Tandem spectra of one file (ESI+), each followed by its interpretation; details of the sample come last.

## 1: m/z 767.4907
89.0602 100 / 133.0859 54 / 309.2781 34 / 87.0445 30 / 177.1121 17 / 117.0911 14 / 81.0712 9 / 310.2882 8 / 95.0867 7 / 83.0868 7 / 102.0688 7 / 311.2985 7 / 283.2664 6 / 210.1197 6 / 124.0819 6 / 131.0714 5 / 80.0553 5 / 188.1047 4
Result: Ion formula probably C37H76KO13+. Another ion of the same compound would help confirm this. Confidence 0.65. It comes off at 5.5 min.

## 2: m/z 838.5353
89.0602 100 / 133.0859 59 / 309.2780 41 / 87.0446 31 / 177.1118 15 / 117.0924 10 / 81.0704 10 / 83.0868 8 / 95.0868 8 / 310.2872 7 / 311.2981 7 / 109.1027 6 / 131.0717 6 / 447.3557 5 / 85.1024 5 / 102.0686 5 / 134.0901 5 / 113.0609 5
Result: By mass alone: 89.0602 C4H9O2+, 87.0446 C4H7O2+, 81.0704 C6H9+. Formula: undetermined. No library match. It comes off at 5.5 min.

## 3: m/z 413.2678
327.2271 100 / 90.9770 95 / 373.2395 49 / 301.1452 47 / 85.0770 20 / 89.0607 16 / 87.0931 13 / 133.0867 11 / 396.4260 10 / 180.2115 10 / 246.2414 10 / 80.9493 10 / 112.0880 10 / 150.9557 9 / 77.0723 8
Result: By mass alone: 133.0867 C6H13O3+, 89.0607 C4H9O2+, 85.0770 C4H9N2+. Formula: undetermined. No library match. It comes off at 7.5 min.

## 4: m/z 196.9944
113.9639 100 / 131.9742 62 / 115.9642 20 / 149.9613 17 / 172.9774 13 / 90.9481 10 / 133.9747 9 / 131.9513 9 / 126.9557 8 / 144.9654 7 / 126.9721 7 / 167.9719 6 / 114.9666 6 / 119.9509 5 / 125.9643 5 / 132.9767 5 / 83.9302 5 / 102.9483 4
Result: Reads as inorganic or metal-containing ion. Confidence 0.80. It comes off at 7.9 min.

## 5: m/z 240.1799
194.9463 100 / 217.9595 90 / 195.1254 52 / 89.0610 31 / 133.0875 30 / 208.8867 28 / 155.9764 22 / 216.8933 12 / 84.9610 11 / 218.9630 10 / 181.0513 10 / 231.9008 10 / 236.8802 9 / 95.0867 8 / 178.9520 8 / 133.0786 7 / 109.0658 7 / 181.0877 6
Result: Main product ions: 95.0867 C7H11+, 89.0610 C4H9O2+. C10H26NO5+; most likely C10H22O5 as [M+NH4]+. No structure assigned. Some main peaks are unassigned, so the spectrum may be mixed. It comes off at 8.2 min.

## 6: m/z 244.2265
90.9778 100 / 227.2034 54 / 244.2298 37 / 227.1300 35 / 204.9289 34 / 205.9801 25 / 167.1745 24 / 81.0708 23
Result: Ion formula probably C14H30NO2+. Some main peaks are unassigned, so the spectrum may be mixed. It comes off at 8.7 min.

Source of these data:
Listed for the study as a whole: Homo sapiens, environmental samples
MS platform: Orbitrap (Q-Exactive)
Study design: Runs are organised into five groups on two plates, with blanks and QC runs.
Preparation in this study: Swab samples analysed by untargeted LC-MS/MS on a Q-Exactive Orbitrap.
Material: swab
MassIVE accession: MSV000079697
